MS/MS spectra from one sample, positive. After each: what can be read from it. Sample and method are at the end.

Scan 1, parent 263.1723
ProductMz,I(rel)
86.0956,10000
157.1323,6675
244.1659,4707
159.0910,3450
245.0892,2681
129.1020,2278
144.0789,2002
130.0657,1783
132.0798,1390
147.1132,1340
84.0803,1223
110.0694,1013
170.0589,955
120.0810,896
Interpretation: Fragments with one fitting formula: 86.0956 C5H12N+, 84.0803 C5H10N+. Often a marker: 86.0956 (leucine or isoleucine immonium); isomers are possible. Formula: undetermined. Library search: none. It comes off at 1.0 min.

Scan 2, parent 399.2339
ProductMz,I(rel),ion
399.2350,10000,precursor
86.0960,2759,C5H12N+
201.1240,1364,C9H17N2O3+
133.0604,1251,C4H9N2O3+
270.1840,1066,
175.1190,1044,C6H15N4O2+
232.1294,996,C9H18N3O4+
158.0923,987,C6H12N3O2+
197.1284,956,C10H17N2O2+
171.1139,792,C8H15N2O2+
129.1001,618,
116.0699,547,C5H10NO2+
299.7049,420,
289.1497,358,C11H21N4O5+
Interpretation: Best ion formula, uncertain: C17H31N6O5+. Estimated probability 0.62. It comes off at 1.0 min.

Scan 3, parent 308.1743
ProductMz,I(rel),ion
308.1739,10000,precursor
195.1140,4060,C10H15N2O2+
167.1188,963,C9H15N2O+
125.0710,684,C6H9N2O+
98.0603,310,C5H8NO+
196.1174,282,
86.0965,196,C5H12N+
166.0974,177,C8H12N3O+
Interpretation: Likely formula C14H21N5O3 ([M+H]+, ion C14H22N5O3+). Estimated probability 0.82. It comes off at 0.6 min.

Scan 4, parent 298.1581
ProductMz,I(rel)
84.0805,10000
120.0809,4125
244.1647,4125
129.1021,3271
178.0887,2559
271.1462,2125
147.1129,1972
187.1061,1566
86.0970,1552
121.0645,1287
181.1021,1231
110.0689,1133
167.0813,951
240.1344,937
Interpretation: Losses from the precursor: HCN to 271.1462. Fragments with one fitting formula: 120.0809 C8H10N+, 86.0970 C5H12N+, 84.0805 C5H10N+. Often a marker: 120.0809 (phenylalanine immonium), 86.0970 (leucine or isoleucine immonium), 84.0805 (lysine or pipecolate immonium); isomers are possible. Formula: undetermined. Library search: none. It comes off at 1.3 min.

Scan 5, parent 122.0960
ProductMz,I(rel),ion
105.0688,10000,C8H9+ loss of NH3
122.0947,1639,precursor
106.0729,1011,
Interpretation: The ion is C8H12N+. A better scan would help confirm this. Estimated probability 0.97. It comes off at 1.3 min.

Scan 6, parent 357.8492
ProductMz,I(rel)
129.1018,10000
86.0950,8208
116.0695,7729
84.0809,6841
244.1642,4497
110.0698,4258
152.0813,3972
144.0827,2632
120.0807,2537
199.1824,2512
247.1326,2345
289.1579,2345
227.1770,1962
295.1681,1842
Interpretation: Fragments with one fitting formula: 120.0807 C8H10N+, 116.0695 C5H10NO2+, 86.0950 C5H12N+, 84.0809 C5H10N+. Often a marker: 120.0807 (phenylalanine immonium), 86.0950 (leucine or isoleucine immonium), 84.0809 (lysine or pipecolate immonium); isomers are possible. Formula: undetermined. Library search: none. It comes off at 1.3 min.

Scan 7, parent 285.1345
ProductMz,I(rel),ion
285.1346,10000,precursor
110.0706,3789,C5H8N3+
120.0797,1261,C8H10N+
257.1389,1213,C14H17N4O+ loss of CO
212.1170,1030,C13H14N3+ loss of C2H3NO2
166.0610,730,C7H8N3O2+
83.0599,514,C4H7N2+
82.0533,378,
268.1084,338,C15H14N3O2+ loss of NH3
86.0957,338,C5H12N+
130.0644,231,C9H8N+
213.1205,190,
138.0645,173,C6H8N3O+
173.1340,168,
Interpretation: Tentatively CYCLO(-HIS-PHE), O=C1NC(Cc2cnc[nH]2)C(=O)NC1Cc1ccccc1 or a related isomer (C15H16N4O2, [M+H]+). Estimated probability 0.70. It comes off at 0.8 min.
Candidates, with the chance of each: CYCLO(-HIS-PHE), O=C1NC(Cc2cnc[nH]2)C(=O)NC1Cc1ccccc1 as [M+H]+, p=70% | Phe-his, NC(Cc1ccccc1)C(=O)NC(Cc1cnc[nH]1)C(=O)O as [M+H-H2O]+, p=9% | none of these, p=21%

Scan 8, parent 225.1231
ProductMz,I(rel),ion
197.1289,10000,C10H17N2O2+ loss of CO
225.1219,8086,precursor
86.0964,8042,C5H12N+
84.0446,5317,C4H6NO+
177.1047,2455,
213.0887,1959,
198.1322,1464,
165.0532,946,C9H9O3+ loss of C2H8N2
136.0722,923,
161.1082,878,C10H13N2+ loss of CH2O2 + H2O
181.1322,856,C10H17N2O+ loss of CO2
124.0468,811,
126.0498,811,
129.0695,789,C10H9+ loss of CH8N2O3
Interpretation: Best ion formula, uncertain: C11H17N2O3+. Estimated probability 0.72. It comes off at 1.2 min.
Candidates for C11H18N2O4 [M+H-H2O]+, with the chance of each: Pyroglutamylleucine, CC(C)CC(NC(=O)C1CCC(=O)N1)C(=O)O, p=15% | none of these, p=85%

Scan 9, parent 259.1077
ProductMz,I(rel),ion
120.0805,10000,C8H10N+
231.1135,3452,C13H15N2O2+ loss of CO
84.0433,2262,C4H6NO+
91.0528,2133,C7H7+
188.0721,1935,C11H10NO2+ loss of C3H5NO
121.0849,1528,
86.0969,1488,
245.0939,1459,C13H13N2O3+ loss of CH2
203.0814,1349,C11H11N2O2+ loss of C3H4O
259.1065,1329,precursor
130.0630,1320,
146.0592,1279,C9H8NO+
232.1167,1240,
132.0783,942,
Interpretation: Best ion formula, uncertain: C14H15N2O3+. Estimated probability 0.64. It comes off at 1.3 min.

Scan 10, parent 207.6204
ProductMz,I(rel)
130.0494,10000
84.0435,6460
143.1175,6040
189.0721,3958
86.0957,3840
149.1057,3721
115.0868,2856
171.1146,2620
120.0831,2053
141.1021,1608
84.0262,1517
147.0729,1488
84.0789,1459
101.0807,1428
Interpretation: Formula: undetermined. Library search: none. It comes off at 1.2 min.

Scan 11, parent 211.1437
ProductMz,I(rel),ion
211.1443,10000,precursor
86.0965,1611,C5H12N+
138.1272,1169,C9H16N+ loss of C2H3NO2
183.1494,848,C10H19N2O+ loss of CO
136.0737,839,C8H10NO+ loss of C3H9NO
113.1058,745,C6H13N2+ loss of C5H6O2
154.0752,707,
98.0588,518,C5H8NO+
185.1796,396,
171.1084,377,
129.1070,339,
137.0697,339,C7H9N2O+ loss of C4H10O
176.0552,320,
84.0465,311,
Interpretation: Best ion formula, uncertain: C11H19N2O2+. Estimated probability 0.83. It comes off at 1.1 min.

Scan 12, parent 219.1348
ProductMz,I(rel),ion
132.1016,10000,C6H14NO2+ loss of C3H5NO2
86.0959,7222,C5H12N+
219.1355,6660,precursor
173.1291,5132,C8H17N2O2+ loss of CH2O2
175.0880,3889,
130.0640,3330,C9H8N+ loss of H11NO4
158.0622,2646,
107.0494,2256,C7H7O+
110.0719,1890,
132.0453,1818,
157.0752,1586,
136.0772,1439,
84.0434,1061,C4H6NO+
95.0578,842,
Interpretation: Tentatively Serylleucine, CC(C)CC(NC(=O)C(N)CO)C(=O)O or a related isomer (C9H18N2O4, [M+H]+). Estimated probability 0.55. It comes off at 0.6 min.
Candidates for C9H18N2O4 [M+H]+, with the chance of each: Serylleucine, CC(C)CC(NC(=O)C(N)CO)C(=O)O, p=55% | Ser-Ile, CCC(C)C(NC(=O)C(N)CO)C(=O)O, p=7% | none of these, p=38%

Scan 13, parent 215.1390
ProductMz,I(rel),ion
169.1322,10000,C9H17N2O+ loss of CH2O2
215.1383,9097,precursor
197.1288,8525,C10H17N2O2+ loss of H2O
141.1019,4204,C7H13N2O+ loss of C3H6O2
86.0961,3477,C5H12N+
187.1416,1593,
84.0825,1522,
170.1382,1229,
188.1437,784,
113.0730,773,
132.0803,726,C9H10N+ loss of CH9NO3
141.1312,714,
132.1014,691,C6H14NO2+ loss of C4H5NO
198.1293,644,
Interpretation: Likely formula C10H18N2O3 ([M+H]+, ion C10H19N2O3+). Estimated probability 0.82. It comes off at 0.8 min.

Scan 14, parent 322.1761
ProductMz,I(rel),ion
120.0802,10000,C8H10N+
219.1494,7700,C13H19N2O+
223.1077,6997,C11H15N2O3+ loss of C5H9NO
247.1441,2111,C14H19N2O2+ loss of C2H5NO2
121.0836,823,
220.1528,823,
224.1105,793,
Interpretation: [M+H]+ of C16H23N3O4; probably Val-Phe-Gly, CC(C)C(N)C(=O)NC(Cc1ccccc1)C(=O)NCC(=O)O or a near isomer. Estimated probability 0.79. It comes off at 1.3 min.
Candidates for C16H23N3O4 [M+H]+, with the chance of each: Val-Phe-Gly, CC(C)C(N)C(=O)NC(Cc1ccccc1)C(=O)NCC(=O)O, p=79% | none of these, p=21%

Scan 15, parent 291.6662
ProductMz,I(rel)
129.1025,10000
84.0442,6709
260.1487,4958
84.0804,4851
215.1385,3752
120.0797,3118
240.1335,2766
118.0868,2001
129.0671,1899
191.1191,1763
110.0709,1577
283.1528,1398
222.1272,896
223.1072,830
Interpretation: Fragments with one fitting formula: 84.0804 C5H10N+. Often a marker: 84.0804 (lysine or pipecolate immonium); isomers are possible. Formula: undetermined. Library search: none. It comes off at 0.8 min.

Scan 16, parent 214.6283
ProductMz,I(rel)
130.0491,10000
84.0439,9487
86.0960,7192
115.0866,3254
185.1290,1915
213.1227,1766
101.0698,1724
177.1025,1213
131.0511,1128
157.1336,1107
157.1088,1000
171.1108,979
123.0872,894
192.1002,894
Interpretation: Formula: undetermined. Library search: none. It comes off at 1.0 min.

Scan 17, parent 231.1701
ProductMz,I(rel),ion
231.1698,10000,precursor
86.0950,4602,C5H12N+
132.1024,3503,C6H14NO2+ loss of C5H9NO
185.1628,1553,C10H21N2O+ loss of CH2O2
87.0995,1510,
117.0730,1054,
105.0706,955,C8H9+
220.0978,798,
227.1173,698,
106.0736,641,
229.1001,527,
125.1087,513,
124.0237,484,
216.2072,470,
Interpretation: Best ion formula, uncertain: C11H23N2O3+. Estimated probability 0.70. It comes off at 1.1 min.
Candidates for C11H22N2O3 [M+H]+, with the chance of each: 2-(5-aminopentanoylamino)-4-methylpentanoic acid, CC(C)CC(NC(=O)CCCCN)C(=O)O, p=14% | Valylleucine, CC(C)CC(NC(=O)C(N)C(C)C)C(=O)O, p=7% | none of these, p=79%

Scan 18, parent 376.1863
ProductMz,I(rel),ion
233.1286,10000,C13H17N2O2+
261.1231,6284,C14H17N2O3+
136.0758,2854,C8H10NO+
86.0956,2800,C5H12N+
279.1343,2164,C14H19N2O4+ loss of C5H7NO
171.1134,2047,C8H15N2O2+
205.1165,2039,C8H17N2O4+
116.0693,1807,C5H10NO2+
376.1875,1467,
129.1011,1221,C6H13N2O+
234.1326,1193,
157.0954,1184,C7H13N2O2+
270.1799,1093,
262.1300,941,
Interpretation: Tentatively Pro-Tyr-Pro, O=C(NC(Cc1ccc(O)cc1)C(=O)N1CCCC1C(=O)O)C1CCCN1 or a related isomer (C19H25N3O5, [M+H]+). Estimated probability 0.51. It comes off at 1.2 min.
Candidates for C19H25N3O5 [M+H]+, with the chance of each: Pro-Tyr-Pro, O=C(NC(Cc1ccc(O)cc1)C(=O)N1CCCC1C(=O)O)C1CCCN1, p=17% | none of these, p=83%

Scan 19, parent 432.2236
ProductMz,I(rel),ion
188.0705,10000,C11H10NO2+
205.0963,5293,C11H13N2O2+
146.0588,2659,C9H8NO+
189.0739,991,
118.0648,769,C8H8N+
144.0794,709,C10H10N+
143.0722,592,
159.0914,573,C10H11N2+
170.0605,456,C11H8NO+
Interpretation: Tentatively CC(C)CC(NC(=O)C(N)CC(N)=O)C(=O)NC(Cc1c[nH]c2ccccc12)C(=O)O or a related isomer (C21H29N5O5, [M+H]+). Likely class: Polypeptides. Estimated probability 0.52. It comes off at 0.9 min.
Candidates for C21H29N5O5 [M+H]+, with the chance of each: CC(C)CC(NC(=O)C(N)CC(N)=O)C(=O)NC(Cc1c[nH]c2ccccc12)C(=O)O, p=23% | CCC(C)C(NC(=O)C(N)CC(N)=O)C(=O)NC(Cc1c[nH]c2ccccc12)C(=O)O, p=7% | none of these, p=70%

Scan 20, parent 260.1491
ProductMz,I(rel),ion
129.1022,10000,C6H13N2O+
84.0802,9434,C5H10N+
195.1487,6724,
130.0501,5703,
86.0975,4412,C5H12N+
84.0425,3403,
244.1674,3306,
120.0769,3035,
245.0893,2568,
157.1344,2482,
159.0877,2411,
130.0842,2142,
231.1472,1971,
147.1133,1858,
Interpretation: Best ion formula, uncertain: C13H18N5O+. The call may need more than this one scan. Estimated probability 0.76. It comes off at 1.0 min.
Candidates for C13H17N5O [M+H]+, with the chance of each: 1,N6-Hydroxy-epoxyoctenal-adenine, CCCCCC(O)c1cnc2c3[nH]cnc3ncn12, p=50% | none of these, p=50%

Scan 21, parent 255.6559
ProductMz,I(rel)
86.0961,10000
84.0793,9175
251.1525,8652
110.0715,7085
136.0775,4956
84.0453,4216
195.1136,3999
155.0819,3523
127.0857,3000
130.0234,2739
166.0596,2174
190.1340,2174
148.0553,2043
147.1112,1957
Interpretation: Formula: undetermined. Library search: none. It comes off at 1.3 min.

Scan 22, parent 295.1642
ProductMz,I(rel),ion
86.0958,10000,C5H12N+
182.0805,1654,C9H12NO3+
219.1602,1619,
247.1582,1401,
293.1614,1349,
136.0729,916,
120.0774,762,
221.1770,621,
95.0600,579,C5H7N2+
84.0799,576,C5H10N+
265.1650,506,
83.0599,471,C4H7N2+
110.0667,432,
Interpretation: [M+H]+ of C15H22N2O4; probably H-Leu-Tyr-OH, CC(C)CC(N)C(=O)NC(Cc1ccc(O)cc1)C(=O)O or a near isomer. Estimated probability 0.79. It comes off at 1.0 min.
Candidates for C15H22N2O4 [M+H]+, with the chance of each: H-Leu-Tyr-OH, CC(C)CC(N)C(=O)NC(Cc1ccc(O)cc1)C(=O)O, p=23% | Ile-Tyr, CCC(C)C(N)C(=O)NC(Cc1ccc(O)cc1)C(=O)O, p=8% | none of these, p=69%

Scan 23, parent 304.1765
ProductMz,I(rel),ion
304.1784,10000,precursor
86.0964,9814,C5H12N+
189.1217,5146,
227.1743,3975,
199.1786,3523,
245.1264,2377,
217.1348,2362,C13H17N2O+ loss of C2H5N3O
120.0795,2192,C8H10N+
110.0710,2037,C5H8N3+
200.1063,1372,C13H14NO+
244.1648,1188,
130.0660,1118,C9H8N+
231.1148,1118,
172.1137,976,
Interpretation: Likely formula C15H21N5O2 ([M+H]+, ion C15H22N5O2+). Estimated probability 0.72. It comes off at 1.3 min.
Candidates for C15H21N5O2 [M+H]+, with the chance of each: N=C(N)NCCCC1NC(=O)C(Cc2ccccc2)NC1=O, p=41% | none of these, p=59%

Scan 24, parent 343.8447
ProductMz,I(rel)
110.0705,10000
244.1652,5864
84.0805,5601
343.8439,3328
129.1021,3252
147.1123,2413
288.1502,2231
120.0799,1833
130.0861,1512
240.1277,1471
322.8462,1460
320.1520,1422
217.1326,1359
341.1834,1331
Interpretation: Fragments with one fitting formula: 84.0805 C5H10N+. Often a marker: 84.0805 (lysine or pipecolate immonium); isomers are possible. Formula: undetermined. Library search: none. It comes off at 0.7 min.

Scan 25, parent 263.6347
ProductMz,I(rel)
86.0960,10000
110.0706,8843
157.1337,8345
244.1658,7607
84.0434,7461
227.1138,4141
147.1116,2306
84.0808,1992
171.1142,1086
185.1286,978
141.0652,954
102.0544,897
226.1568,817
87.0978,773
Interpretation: Formula: undetermined. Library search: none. It comes off at 0.7 min.

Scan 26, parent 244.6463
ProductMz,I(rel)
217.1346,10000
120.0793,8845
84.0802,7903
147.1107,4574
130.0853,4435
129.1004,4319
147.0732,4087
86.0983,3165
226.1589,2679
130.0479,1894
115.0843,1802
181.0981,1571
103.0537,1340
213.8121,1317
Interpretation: Formula: undetermined. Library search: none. It comes off at 1.0 min.

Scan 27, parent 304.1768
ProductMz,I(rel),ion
304.1770,10000,precursor
245.1286,4780,C14H17N2O2+ loss of CH5N3
217.1335,1783,C13H17N2O+ loss of C2H5N3O
86.0957,1256,C5H12N+
200.1062,1147,C13H14NO+
120.0811,925,C8H10N+
185.1649,782,
287.1501,775,C15H19N4O2+ loss of NH3
98.0594,742,C5H8NO+
175.0864,684,C10H11N2O+
246.1299,565,
172.1104,558,C12H14N+
213.1598,470,
91.0533,367,C7H7+
Interpretation: [M+H]+ of C15H21N5O2; probably N=C(N)NCCCC1NC(=O)C(Cc2ccccc2)NC1=O or a near isomer. Estimated probability 0.72. It comes off at 0.8 min.
Candidates for C15H21N5O2 [M+H]+, with the chance of each: N=C(N)NCCCC1NC(=O)C(Cc2ccccc2)NC1=O, p=72% | none of these, p=28%

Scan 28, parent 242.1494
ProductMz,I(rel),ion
225.1227,10000,C11H17N2O3+ loss of NH3
197.1280,7974,C10H17N2O2+ loss of CH3NO
86.0956,4795,C5H12N+
84.0438,2778,C4H6NO+
226.1263,1313,
129.0653,772,C5H9N2O2+
242.1479,587,precursor
Interpretation: Tentatively CC(C)CC1NC(=O)C(CCC(N)=O)NC1=O or a related isomer (C11H19N3O3, [M+H]+). Estimated probability 0.63. It comes off at 1.2 min.
Candidates for C11H19N3O3 [M+H]+, with the chance of each: CC(C)CC1NC(=O)C(CCC(N)=O)NC1=O, p=63% | 3-(5-butan-2-yl-3,6-dioxopiperazin-2-yl)propanamide, CCC(C)C1NC(=O)C(CCC(N)=O)NC1=O (in silico), p=3% | none of these, p=34%

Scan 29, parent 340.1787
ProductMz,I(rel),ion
110.0719,10000,C5H8N3+
244.1280,5806,
266.1227,4182,
155.0910,4026,C6H11N4O+
323.1456,3857,
227.1055,2932,C15H15O2+
86.0953,2766,C5H12N+
171.1108,2747,
147.0740,1989,
84.0426,1674,
129.1027,1536,C6H13N2O+
130.0518,1437,
84.0817,1388,C5H10N+
288.1068,1349,
Interpretation: [M+H]+ of C18H21N5O2; best candidate, uncertain: Alogliptin, Cn1c(=O)cc(N2CCCC(N)C2)n(Cc2ccccc2C#N)c1=O. A better scan would help confirm this. Estimated probability 0.52. It comes off at 1.0 min.
Candidates for C18H21N5O2 [M+H]+, with the chance of each: Alogliptin, Cn1c(=O)cc(N2CCCC(N)C2)n(Cc2ccccc2C#N)c1=O, p=52% | none of these, p=48%

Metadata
Organism listed for the study: Escherichia coli
Acquired on: maXis 4G
Study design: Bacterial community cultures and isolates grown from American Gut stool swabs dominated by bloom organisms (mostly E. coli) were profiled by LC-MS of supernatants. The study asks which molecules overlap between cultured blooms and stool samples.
Extract: solid-phase extraction, methanol eluate
Medium: tryptic soy broth
Material: culture supernatant
Title: AMG Bloom Attack
MassIVE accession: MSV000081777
